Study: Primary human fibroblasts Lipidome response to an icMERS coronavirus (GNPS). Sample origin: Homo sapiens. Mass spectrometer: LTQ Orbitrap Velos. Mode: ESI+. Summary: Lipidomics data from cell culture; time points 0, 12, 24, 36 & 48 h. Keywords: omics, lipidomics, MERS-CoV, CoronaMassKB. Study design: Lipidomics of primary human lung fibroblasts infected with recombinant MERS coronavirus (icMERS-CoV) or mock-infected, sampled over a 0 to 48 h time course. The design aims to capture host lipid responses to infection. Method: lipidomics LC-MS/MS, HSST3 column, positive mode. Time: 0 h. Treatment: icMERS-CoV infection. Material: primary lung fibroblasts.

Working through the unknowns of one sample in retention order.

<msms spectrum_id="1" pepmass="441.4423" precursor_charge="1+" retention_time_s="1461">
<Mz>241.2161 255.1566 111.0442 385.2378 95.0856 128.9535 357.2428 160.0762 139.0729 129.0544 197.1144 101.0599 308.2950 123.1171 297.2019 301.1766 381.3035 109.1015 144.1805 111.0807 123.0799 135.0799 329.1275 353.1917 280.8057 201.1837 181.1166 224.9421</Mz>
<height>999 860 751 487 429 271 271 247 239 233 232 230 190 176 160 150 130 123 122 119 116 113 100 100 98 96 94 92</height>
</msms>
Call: Low-mass fragments fit 123.1171 C9H15+, 109.1015 C8H13+, 95.0856 C7H11+. No formula scored well. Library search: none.

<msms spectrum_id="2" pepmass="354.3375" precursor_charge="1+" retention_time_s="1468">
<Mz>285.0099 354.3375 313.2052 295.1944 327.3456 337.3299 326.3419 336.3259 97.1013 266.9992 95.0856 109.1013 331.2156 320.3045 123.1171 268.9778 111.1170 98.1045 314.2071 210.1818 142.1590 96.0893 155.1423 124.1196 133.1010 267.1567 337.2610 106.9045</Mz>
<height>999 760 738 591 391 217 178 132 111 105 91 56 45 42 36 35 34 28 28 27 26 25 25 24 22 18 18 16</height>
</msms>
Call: Best ion formula, uncertain: C22H44NO2+. Some main peaks are unassigned, so the spectrum may be mixed.

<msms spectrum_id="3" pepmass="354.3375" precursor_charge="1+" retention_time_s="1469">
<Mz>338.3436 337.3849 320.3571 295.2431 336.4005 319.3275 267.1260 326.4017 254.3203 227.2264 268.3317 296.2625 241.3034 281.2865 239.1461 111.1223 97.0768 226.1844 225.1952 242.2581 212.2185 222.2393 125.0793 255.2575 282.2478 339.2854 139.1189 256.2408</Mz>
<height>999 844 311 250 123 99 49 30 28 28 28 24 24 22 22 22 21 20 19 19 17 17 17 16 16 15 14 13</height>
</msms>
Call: Best ion formula, uncertain: C22H44NO2+. Some main peaks are unassigned, so the spectrum may be mixed.

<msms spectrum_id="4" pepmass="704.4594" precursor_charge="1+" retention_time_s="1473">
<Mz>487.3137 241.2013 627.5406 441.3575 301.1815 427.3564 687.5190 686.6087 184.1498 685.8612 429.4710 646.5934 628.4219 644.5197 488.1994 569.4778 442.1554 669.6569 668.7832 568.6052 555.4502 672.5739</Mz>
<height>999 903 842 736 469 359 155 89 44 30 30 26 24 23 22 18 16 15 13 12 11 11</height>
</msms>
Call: Best ion formula, uncertain: C36H66NO12+. This scan alone may not settle the call.

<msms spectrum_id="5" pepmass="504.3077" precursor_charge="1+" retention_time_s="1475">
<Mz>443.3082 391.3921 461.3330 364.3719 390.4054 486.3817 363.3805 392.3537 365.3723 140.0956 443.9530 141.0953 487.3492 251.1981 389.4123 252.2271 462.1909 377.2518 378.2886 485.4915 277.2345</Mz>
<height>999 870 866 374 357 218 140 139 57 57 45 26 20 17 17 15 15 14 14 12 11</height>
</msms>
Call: The ion is C23H48NNaO7P+. This scan alone may not settle the call.

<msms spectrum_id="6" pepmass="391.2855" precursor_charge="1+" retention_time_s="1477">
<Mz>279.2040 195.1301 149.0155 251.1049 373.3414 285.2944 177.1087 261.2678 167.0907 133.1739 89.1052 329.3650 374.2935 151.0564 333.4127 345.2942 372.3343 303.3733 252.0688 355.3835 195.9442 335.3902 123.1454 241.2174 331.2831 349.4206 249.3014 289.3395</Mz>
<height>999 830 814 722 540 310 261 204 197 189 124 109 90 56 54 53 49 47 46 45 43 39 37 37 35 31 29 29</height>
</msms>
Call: Best ion formula, uncertain: C24H39O4+. This scan alone may not settle the call. Some main peaks are unassigned, so the spectrum may be mixed.

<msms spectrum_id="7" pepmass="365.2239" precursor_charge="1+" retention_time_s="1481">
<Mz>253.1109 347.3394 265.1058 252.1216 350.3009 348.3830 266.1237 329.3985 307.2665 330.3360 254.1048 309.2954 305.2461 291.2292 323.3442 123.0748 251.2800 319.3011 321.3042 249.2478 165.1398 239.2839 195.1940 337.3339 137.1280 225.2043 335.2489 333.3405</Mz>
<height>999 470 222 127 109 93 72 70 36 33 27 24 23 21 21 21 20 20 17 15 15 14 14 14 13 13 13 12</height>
<assignment>"C16H15NO2+•" "" "" "" "" "" "" "" "" "" "" "" "" "" "" "" "" "" "" "" "" "" "" "" "" "" "" ""</assignment>
</msms>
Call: Ion C23H29N2O2+, likely [M+H]+ of C23H28N2O2; structure open. This scan alone may not settle the call. (p = 0.93).
Structure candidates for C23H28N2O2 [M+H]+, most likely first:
  1-(methylamino)-4-(octylamino)anthracene-9,10-dione, CCCCCCCCNc1ccc(NC)c2c1C(=O)c1ccccc1C2=O: 44%
  1-(2-ethylhexylamino)-4-(methylamino)anthracene-9,10-dione, CCCCC(CC)CNc1ccc(NC)c2c1C(=O)c1ccccc1C2=O: 3%
  other: 53%

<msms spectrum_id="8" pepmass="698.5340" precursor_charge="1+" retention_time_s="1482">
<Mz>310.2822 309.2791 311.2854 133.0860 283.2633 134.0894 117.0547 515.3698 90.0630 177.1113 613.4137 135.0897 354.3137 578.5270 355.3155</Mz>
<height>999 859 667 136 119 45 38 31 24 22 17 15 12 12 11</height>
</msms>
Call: Best ion formula, uncertain: C36H74NO11+. The selected precursor is its M+2 isotope peak.

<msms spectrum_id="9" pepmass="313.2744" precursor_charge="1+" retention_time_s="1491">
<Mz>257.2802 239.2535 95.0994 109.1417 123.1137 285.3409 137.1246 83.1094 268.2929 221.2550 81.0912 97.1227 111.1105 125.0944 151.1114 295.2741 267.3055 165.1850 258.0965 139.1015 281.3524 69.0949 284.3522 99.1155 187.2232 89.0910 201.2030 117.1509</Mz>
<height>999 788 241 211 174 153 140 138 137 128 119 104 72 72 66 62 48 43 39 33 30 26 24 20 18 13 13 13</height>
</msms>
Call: The ion is C19H37O3+. This scan alone may not settle the call. Some main peaks are unassigned, so the spectrum may be mixed.

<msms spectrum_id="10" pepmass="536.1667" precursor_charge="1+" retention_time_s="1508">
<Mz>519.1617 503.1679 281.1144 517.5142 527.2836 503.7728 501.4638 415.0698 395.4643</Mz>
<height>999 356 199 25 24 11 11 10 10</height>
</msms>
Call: Reads as siloxane background ion. This scan alone may not settle the call. (p = 0.93)

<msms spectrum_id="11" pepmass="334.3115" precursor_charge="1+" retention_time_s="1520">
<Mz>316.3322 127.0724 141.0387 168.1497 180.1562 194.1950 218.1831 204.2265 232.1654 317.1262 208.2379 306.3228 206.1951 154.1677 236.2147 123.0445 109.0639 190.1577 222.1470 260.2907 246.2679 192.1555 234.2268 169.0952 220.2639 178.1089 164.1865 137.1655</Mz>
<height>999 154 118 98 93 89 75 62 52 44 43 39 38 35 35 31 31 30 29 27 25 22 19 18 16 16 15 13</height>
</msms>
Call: Best ion formula, uncertain: C22H40NO+. This scan alone may not settle the call. Some main peaks are unassigned, so the spectrum may be mixed.

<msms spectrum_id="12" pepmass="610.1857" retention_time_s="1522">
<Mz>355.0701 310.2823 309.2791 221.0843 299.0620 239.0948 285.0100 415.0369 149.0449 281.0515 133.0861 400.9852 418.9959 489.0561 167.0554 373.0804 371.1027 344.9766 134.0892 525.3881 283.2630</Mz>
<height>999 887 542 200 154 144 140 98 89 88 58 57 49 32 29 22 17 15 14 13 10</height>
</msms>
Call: Reads as siloxane background ion. This scan alone may not settle the call. (p = 0.93)

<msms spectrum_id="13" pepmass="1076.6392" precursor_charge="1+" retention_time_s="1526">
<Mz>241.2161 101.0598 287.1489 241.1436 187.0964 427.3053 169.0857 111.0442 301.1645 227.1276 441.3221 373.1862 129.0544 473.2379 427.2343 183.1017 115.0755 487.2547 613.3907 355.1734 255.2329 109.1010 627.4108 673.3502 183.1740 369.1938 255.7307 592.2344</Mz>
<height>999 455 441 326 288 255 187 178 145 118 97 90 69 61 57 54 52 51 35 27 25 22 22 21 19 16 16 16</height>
<assignment>"C15H29O2+" "C5H9O2+" "C14H23O6+" "C13H21O4+" "C9H15O4+" "C24H43O6+" "C9H13O3+" "C6H7O2+" "C15H25O6+" "C12H19O4+" "C25H45O6+" "C18H29O8+" "C6H9O3+" "C23H37O10+" "C22H35O8+" "C10H15O3+" "C6H11O2+" "C24H39O10+" "" "" "" "" "" "" "" "" "" ""</assignment>
</msms>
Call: Best ion formula, uncertain: C54H94NO20+. (p = 0.51)

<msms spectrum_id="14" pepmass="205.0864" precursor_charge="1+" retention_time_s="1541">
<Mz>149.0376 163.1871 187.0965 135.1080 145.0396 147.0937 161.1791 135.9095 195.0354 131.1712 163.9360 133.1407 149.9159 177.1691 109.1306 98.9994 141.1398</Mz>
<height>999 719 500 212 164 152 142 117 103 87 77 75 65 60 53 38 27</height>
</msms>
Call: The ion is C12H13O3+. This scan alone may not settle the call. Some main peaks are unassigned, so the spectrum may be mixed.

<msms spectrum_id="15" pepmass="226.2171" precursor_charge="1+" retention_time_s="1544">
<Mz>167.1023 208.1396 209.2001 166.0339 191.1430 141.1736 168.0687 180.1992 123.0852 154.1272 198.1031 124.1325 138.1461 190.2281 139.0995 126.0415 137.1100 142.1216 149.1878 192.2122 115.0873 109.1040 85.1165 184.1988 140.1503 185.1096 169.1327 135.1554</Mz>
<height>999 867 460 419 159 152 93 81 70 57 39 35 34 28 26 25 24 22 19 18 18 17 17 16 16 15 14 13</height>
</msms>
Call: Best ion formula, uncertain: C14H28NO+. This scan alone may not settle the call. Some main peaks are unassigned, so the spectrum may be mixed.

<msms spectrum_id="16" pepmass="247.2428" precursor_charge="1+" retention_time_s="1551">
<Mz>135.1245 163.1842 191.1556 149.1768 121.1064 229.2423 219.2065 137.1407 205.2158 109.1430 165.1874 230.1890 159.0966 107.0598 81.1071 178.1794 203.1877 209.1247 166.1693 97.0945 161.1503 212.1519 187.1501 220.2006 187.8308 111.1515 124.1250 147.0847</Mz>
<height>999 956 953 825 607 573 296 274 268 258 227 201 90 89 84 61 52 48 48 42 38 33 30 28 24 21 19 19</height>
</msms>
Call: The ion is C18H31+. This scan alone may not settle the call. Some main peaks are unassigned, so the spectrum may be mixed.

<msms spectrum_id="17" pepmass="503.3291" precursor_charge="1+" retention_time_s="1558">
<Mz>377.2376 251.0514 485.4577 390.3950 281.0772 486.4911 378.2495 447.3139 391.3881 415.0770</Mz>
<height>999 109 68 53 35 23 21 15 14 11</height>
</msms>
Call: Best ion formula, uncertain: C30H48O4P+. This scan alone may not settle the call. Some main peaks are unassigned, so the spectrum may be mixed.

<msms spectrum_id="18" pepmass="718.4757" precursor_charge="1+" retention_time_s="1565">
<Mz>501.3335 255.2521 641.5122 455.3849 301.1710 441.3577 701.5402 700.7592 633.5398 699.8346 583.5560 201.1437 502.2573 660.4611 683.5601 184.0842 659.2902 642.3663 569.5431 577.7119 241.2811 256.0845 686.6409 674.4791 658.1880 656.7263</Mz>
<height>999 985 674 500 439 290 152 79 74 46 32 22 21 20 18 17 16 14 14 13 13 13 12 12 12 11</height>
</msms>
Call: Best ion formula, uncertain: C37H68NO12+. This scan alone may not settle the call. Some main peaks are unassigned, so the spectrum may be mixed.

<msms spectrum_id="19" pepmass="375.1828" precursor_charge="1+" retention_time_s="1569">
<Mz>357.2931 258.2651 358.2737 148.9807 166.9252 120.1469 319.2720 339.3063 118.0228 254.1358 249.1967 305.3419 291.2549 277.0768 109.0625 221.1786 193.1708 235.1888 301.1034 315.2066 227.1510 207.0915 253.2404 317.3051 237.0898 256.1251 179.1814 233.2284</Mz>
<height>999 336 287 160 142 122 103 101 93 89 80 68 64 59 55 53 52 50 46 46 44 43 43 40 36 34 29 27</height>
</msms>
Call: The ion is C22H23N4O2+. This scan alone may not settle the call.
